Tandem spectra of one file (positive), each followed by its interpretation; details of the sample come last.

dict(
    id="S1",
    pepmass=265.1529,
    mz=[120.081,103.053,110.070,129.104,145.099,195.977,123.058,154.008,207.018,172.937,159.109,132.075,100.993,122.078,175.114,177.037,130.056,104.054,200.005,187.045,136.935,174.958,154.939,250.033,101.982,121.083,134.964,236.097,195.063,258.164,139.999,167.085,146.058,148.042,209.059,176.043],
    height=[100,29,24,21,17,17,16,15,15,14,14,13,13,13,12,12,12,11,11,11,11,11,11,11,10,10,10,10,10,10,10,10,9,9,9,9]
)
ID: Best ion formula, uncertain: C14H21N2O3+. Much of the strong signal is not assigned to this ion. RT 152 s.

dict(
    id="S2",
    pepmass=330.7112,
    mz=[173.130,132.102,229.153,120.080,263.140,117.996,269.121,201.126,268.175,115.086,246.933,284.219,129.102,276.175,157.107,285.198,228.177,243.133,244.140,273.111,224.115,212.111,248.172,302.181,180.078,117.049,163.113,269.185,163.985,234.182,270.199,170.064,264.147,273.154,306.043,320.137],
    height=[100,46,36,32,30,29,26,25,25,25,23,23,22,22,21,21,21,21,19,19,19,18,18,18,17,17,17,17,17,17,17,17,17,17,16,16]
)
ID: Small ions: 120.080 C8H10N+, 115.086 C5H11N2O+. RT 218 s.

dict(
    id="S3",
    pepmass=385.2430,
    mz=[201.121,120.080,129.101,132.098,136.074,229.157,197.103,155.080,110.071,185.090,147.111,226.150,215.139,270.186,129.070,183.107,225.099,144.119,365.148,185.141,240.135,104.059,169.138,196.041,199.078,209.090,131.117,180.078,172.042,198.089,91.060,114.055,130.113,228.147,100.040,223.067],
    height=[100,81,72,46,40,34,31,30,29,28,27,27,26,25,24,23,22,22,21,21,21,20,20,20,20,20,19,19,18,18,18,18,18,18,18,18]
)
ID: Small ions: 129.070 C10H9+, 120.080 C8H10N+, 114.055 C5H8NO2+. RT 212 s.

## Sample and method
Source: Homo sapiens
Instrument: maXis
Study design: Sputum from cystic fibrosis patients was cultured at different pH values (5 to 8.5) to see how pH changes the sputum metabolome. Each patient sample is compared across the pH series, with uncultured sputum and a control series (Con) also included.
Clinical group: cystic fibrosis
Material: cystic fibrosis sputum
Treatment: uncultured sputum
Project: WinCF pH Experiment Dec 2015
